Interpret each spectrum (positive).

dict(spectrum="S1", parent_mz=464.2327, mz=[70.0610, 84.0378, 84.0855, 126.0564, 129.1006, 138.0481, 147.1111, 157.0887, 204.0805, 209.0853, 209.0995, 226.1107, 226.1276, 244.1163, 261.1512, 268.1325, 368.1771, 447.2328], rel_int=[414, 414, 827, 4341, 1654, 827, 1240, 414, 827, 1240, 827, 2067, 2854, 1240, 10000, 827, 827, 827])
Mass differences fit C8H13NO5 to 261.1512. Small ions: 147.1111 C6H15N2O2+. RT = 469 s

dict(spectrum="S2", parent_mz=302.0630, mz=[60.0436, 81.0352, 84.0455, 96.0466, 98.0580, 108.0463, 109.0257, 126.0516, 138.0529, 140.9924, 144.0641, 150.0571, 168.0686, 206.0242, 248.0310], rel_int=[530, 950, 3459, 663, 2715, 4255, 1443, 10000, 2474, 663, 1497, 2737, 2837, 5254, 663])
Best ion formula, uncertain: C8H17NO9P+. Another ion of the same compound would help confirm this. RT = 463 s

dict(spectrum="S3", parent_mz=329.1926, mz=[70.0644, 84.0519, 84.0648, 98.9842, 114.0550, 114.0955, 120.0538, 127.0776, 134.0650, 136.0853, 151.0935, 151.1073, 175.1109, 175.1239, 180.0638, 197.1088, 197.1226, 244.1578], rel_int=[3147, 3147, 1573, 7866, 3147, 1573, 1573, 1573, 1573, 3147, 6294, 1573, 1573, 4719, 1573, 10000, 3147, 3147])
Small ions: 114.0550 C5H8NO2+, 70.0644 C4H8N+. Commonly read as 70.0644 (proline immonium), though other structures fit. The spectrum may be mixed. RT = 466 s

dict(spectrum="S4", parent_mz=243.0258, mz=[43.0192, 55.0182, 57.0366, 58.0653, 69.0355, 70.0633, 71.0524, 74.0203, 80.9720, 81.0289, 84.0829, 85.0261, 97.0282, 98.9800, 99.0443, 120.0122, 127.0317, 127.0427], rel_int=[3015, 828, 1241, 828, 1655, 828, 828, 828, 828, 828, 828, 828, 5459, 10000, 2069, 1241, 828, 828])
Ion formula C6H12O8P+; adduct and structure open. Some main peaks are unassigned, so the spectrum may be mixed. RT = 468 s

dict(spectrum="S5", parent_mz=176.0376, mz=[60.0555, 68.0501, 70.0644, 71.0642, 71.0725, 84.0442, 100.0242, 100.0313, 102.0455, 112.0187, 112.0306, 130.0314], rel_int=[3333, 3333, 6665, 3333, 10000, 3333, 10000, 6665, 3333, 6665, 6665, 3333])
Best ion formula, uncertain: C6H10NO3S+. This spectrum alone may not be enough to confirm it. RT = 466 s

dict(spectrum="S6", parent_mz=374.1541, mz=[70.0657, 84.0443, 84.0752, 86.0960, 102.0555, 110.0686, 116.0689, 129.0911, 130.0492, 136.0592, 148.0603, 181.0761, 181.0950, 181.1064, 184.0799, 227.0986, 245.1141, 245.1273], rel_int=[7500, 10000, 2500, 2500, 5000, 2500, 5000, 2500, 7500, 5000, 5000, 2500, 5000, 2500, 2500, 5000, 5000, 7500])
[M+H]+ of C15H23N3O8; a weak lead is Pro-Glu-Glu, O=C(O)CCC(NC(=O)C(CCC(=O)O)NC(=O)C1CCCN1)C(=O)O or something close to it. A better scan would help confirm this. The spectrum may be mixed. RT = 470 s.
Chance of each structure for C15H23N3O8 [M+H]+: Pro-Glu-Glu, O=C(O)CCC(NC(=O)C(CCC(=O)O)NC(=O)C1CCCN1)C(=O)O 51%; something else 49%
Peak formulas, by exact mass: m/z 70.0657 C4H8N+; m/z 84.0443 C4H6NO+; m/z 86.0960 C5H12N+; m/z 102.0555 C4H8NO2+; m/z 116.0689 C5H10NO2+; m/z 129.0911 C7H13O2+; m/z 130.0492 C5H8NO3+; m/z 136.0592 C4H10NO4+; m/z 148.0603 C5H10NO4+; m/z 181.0761 C12H9N2+; m/z 181.1064 C7H17O5+; m/z 184.0799 C5H14NO6+; m/z 245.1141 C10H17N2O5+; m/z 245.1273 C14H17N2O2+

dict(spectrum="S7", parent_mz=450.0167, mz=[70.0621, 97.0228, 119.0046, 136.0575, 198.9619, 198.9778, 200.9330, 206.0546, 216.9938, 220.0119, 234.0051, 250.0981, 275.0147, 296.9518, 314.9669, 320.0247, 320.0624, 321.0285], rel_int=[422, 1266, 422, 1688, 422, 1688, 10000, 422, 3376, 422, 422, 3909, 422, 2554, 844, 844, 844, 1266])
[M+Na]+ of C10H15N5O10P2; a weak lead is Adenosine 5'-diphosphate, Nc1ncnc2c1ncn2C1OC(COP(=O)(O)OP(=O)(O)O)C(O)C1O or something close to it. RT = 470 s.
Chance of each structure for C10H15N5O10P2 [M+Na]+: Adenosine 5'-diphosphate, Nc1ncnc2c1ncn2C1OC(COP(=O)(O)OP(=O)(O)O)C(O)C1O 42%; Adenosine 3',5'-diphosphate, Nc1ncnc2c1ncn2C1OC(COP(=O)(O)O)C(OP(=O)(O)O)C1O 4%; something else 54%

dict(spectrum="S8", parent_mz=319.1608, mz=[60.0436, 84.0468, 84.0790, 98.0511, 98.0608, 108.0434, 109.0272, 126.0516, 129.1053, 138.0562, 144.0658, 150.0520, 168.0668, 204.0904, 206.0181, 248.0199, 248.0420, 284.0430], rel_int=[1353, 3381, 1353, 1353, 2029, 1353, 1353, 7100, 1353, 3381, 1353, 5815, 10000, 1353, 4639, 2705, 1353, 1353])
Best ion formula, uncertain: C12H23N4O6+. This spectrum alone may not be enough to confirm it. RT = 467 s.
Peak formulas, by exact mass: m/z 60.0436 C2H6NO+; m/z 98.0608 C5H8NO+; m/z 108.0434 C6H6NO+; m/z 109.0272 C6H5O2+; m/z 144.0658 C6H10NO3+

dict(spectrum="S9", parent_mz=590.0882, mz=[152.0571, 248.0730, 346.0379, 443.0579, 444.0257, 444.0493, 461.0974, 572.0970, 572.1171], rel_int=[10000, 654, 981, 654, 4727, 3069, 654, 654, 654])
[M+H]+ of C16H25N5O15P2; a weak lead is GDP-L-fucose, CC1OC(OP(=O)(O)OP(=O)(O)OCC2OC(n3cnc4c(=O)[nH]c(N)nc43)C(O)C2O)C(O)C(O)C1O or something close to it. RT = 464 s.
Chance of each structure for C16H25N5O15P2 [M+H]+: GDP-L-fucose, CC1OC(OP(=O)(O)OP(=O)(O)OCC2OC(n3cnc4c(=O)[nH]c(N)nc43)C(O)C2O)C(O)C(O)C1O 59%; CC(OP(=O)(OCC1OC(n2cnc3c(=O)[nH]c(N)nc32)C(O)C1O)OP(=O)(O)O)C(O)C(O)C(O)C=O 6%; something else 35%

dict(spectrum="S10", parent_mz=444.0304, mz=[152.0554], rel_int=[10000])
Best ion formula, uncertain: C10H16N5O11P2+. RT = 464 s.
Chance of each structure for C10H15N5O11P2 [M+H]+: Guanosine diphosphate, Nc1nc(=O)c2ncn(C3OC(COP(=O)(O)OP(=O)(O)O)C(O)C3O)c2[nH]1 21%; something else 79%

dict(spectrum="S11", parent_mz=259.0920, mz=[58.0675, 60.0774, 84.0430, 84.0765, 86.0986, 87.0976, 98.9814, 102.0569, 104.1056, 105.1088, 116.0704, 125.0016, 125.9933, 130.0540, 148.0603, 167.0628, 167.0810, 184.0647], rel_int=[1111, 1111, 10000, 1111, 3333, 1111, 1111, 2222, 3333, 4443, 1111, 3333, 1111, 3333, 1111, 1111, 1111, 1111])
Ion formula C10H15N2O6+; adduct and structure open. Another ion of the same compound would help confirm this. RT = 470 s

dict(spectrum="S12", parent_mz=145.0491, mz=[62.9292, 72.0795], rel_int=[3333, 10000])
Best ion formula, uncertain: C6H9O4+. A better scan would help confirm this. Some main peaks are unassigned, so the spectrum may be mixed. RT = 468 s

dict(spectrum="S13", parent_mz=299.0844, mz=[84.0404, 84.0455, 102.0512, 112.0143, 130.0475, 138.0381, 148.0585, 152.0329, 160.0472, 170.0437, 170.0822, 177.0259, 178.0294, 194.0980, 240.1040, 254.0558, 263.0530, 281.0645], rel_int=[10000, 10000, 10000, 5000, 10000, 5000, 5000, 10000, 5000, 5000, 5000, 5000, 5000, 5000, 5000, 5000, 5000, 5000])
[M+Na]+ of C10H16N2O7, probably .gamma.-Glutamyl-L-glutamic Acid, NC(CCC(=O)NC(CCC(=O)O)C(=O)O)C(=O)O. Another ion of the same compound would help confirm this. RT = 471 s.
Peak formulas, by exact mass: m/z 84.0404 C2H7NNaO+; m/z 84.0455 C4H6NO+; m/z 130.0475 C3H9NNaO3+; m/z 138.0381 C3H8NO5+; m/z 170.0437 C7H8NO4+; m/z 170.0822 C8H12NO3+; m/z 177.0259 C6H6N2NaO3+

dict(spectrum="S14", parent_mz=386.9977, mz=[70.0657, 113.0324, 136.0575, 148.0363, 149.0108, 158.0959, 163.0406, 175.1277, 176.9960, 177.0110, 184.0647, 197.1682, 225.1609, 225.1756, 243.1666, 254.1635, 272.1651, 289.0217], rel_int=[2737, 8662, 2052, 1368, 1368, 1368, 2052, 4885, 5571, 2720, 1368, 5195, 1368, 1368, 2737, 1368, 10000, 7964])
Best ion formula, uncertain: C9H13N2O11P2+. Another ion of the same compound would help confirm this. RT = 469 s

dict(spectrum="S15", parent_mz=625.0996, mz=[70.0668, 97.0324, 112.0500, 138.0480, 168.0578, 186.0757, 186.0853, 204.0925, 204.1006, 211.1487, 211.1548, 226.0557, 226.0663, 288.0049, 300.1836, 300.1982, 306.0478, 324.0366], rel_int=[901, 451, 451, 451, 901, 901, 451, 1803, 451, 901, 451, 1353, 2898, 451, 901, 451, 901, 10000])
Tentatively N-Acetyl-D-Glucosamine 6-Phosphate, CC(=O)NC1C(O)OC(COP(=O)(O)O)C(O)C1O (C8H16NO9P, [2M+Na]+). Another ion of the same compound would help confirm this. RT = 465 s.
Peak formulas, by exact mass: m/z 186.0757 C8H12NO4+

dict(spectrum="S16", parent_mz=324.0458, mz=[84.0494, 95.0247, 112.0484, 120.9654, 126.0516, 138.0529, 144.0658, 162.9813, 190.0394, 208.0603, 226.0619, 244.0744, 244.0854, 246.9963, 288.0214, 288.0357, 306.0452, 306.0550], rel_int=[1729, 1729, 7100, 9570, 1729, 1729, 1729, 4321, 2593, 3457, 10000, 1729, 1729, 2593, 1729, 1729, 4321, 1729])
Best ion formula, uncertain: C8H16NNaO9P+. A better scan would help confirm this. RT = 463 s

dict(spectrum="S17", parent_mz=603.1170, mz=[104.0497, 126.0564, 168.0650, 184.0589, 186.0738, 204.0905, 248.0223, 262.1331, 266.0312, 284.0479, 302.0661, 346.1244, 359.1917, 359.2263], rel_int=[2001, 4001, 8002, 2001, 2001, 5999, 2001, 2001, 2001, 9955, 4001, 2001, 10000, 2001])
Best ion formula, uncertain: C16H33N2O18P2+. Another ion of the same compound would help confirm this. The spectrum may be mixed. RT = 465 s.
Peak formulas, by exact mass: m/z 104.0497 C7H6N+; m/z 168.0650 C8H10NO3+; m/z 184.0589 C8H10NO4+; m/z 204.0905 C5H20NO3P2+; m/z 284.0479 C15H11NO3P+; m/z 302.0661 C15H12NO6+; m/z 346.1244 C11H25NO9P+

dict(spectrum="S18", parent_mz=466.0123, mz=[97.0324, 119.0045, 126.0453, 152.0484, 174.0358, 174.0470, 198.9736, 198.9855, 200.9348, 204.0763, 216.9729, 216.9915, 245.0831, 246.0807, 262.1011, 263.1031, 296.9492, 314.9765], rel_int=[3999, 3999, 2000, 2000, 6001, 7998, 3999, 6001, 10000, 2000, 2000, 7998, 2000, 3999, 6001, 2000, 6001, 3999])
[M+Na]+ of C10H15N5O11P2; a weak lead is Guanosine diphosphate, Nc1nc(=O)c2ncn(C3OC(COP(=O)(O)OP(=O)(O)O)C(O)C3O)c2[nH]1 or something close to it. RT = 464 s.
Chance of each structure for C10H15N5O11P2 [M+Na]+: Guanosine diphosphate, Nc1nc(=O)c2ncn(C3OC(COP(=O)(O)OP(=O)(O)O)C(O)C3O)c2[nH]1 23%; something else 77%
Peak formulas, by exact mass: m/z 198.9736 C2H4N2O7P+

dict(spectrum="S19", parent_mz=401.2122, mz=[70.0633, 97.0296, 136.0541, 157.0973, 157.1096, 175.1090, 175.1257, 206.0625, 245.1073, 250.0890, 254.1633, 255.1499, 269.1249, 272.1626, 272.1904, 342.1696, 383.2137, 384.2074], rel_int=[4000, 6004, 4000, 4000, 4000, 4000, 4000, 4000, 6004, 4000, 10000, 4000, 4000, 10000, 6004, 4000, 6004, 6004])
Small ions: 97.0296 C5H5O2+. RT = 464 s

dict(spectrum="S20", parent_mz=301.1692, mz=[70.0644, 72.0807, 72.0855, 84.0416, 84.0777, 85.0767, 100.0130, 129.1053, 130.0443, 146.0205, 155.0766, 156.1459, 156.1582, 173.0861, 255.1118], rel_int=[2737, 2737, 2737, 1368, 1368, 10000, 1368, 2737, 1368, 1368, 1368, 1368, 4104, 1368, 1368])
Small ions: 85.0767 C4H9N2+, 72.0807 C4H10N+, 70.0644 C4H8N+. Commonly read as 70.0644 (proline immonium), though other structures fit. RT = 466 s

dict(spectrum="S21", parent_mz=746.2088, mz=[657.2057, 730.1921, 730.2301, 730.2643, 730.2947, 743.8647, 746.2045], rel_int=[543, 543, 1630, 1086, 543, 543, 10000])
Best ion formula, uncertain: C26H45KNO21+. Another ion of the same compound would help confirm this. The spectrum may be mixed. RT = 469 s

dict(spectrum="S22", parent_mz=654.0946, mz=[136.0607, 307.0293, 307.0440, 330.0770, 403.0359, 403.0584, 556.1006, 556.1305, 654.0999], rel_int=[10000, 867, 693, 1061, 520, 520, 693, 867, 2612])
Ion C19H26N7O15P2+, likely [M+H]+ of C19H25N7O15P2; structure open. RT = 464 s.
Chance of each structure for C19H25N7O15P2 [M+H]+: Nc1ncnc2c1ncn2C1OC(CO)C(OP(=O)(O)OCC2OC(n3ccc(=O)[nH]c3=O)C(O)C2OP(=O)(O)O)C1O 39%; Nc1ncnc2c1ncn2C1OC(COP(=O)(OCC2OC(n3ccc(=O)[nH]c3=O)C(O)C2O)OP(=O)(O)O)C(O)C1O 4%; something else 57%

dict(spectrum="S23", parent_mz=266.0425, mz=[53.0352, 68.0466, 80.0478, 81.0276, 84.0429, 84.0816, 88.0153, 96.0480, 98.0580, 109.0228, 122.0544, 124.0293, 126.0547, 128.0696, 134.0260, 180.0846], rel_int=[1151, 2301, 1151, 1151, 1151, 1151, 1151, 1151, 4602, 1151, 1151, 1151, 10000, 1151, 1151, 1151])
Best ion formula, uncertain: C8H13NO7P+. A better scan would help confirm this. RT = 464 s

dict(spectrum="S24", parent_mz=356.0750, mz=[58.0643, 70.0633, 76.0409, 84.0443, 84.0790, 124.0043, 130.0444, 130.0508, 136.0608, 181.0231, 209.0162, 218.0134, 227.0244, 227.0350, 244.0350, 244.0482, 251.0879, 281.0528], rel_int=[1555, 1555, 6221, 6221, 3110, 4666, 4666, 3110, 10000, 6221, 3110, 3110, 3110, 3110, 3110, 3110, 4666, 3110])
Best ion formula, uncertain: C10H18N3O9S+. RT = 465 s.
Chance of each structure for C10H17N3O9S [M+H]+: Glutathionesulfonic acid, NC(CCC(=O)NC(CS(=O)(=O)O)C(=O)NCC(=O)O)C(=O)O 38%; something else 62%
Peak formulas, by exact mass: m/z 58.0643 C3H8N+; m/z 84.0443 C4H6NO+; m/z 130.0508 C5H8NO3+; m/z 136.0608 C4H10NO4+; m/z 181.0231 C7H5N2O4+; m/z 244.0482 C6H14NO7S+; m/z 251.0879 C8H15N2O7+

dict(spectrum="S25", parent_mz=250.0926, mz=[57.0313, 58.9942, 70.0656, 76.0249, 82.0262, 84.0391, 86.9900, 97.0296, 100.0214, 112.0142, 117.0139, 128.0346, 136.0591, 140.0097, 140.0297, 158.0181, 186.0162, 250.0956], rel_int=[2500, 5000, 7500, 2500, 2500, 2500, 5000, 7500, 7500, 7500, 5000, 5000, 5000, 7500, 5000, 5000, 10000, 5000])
Small ions: 97.0296 C5H5O2+, 70.0656 C4H8N+. Commonly read as 70.0656 (proline immonium), though other structures fit. RT = 467 s

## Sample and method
Organism: Homo sapiens
Instrument: ABI Sciex 6600 TripleTOF
Run details: genotype: wild type; material: Cultured cells; strain: PLC/PRF/5 (PLC) hepatocellular carcinoma cell line; chromatography: HILIC; ACQUITY UPLC BEH Amide (100 x 2.1mm,1.7um)
Data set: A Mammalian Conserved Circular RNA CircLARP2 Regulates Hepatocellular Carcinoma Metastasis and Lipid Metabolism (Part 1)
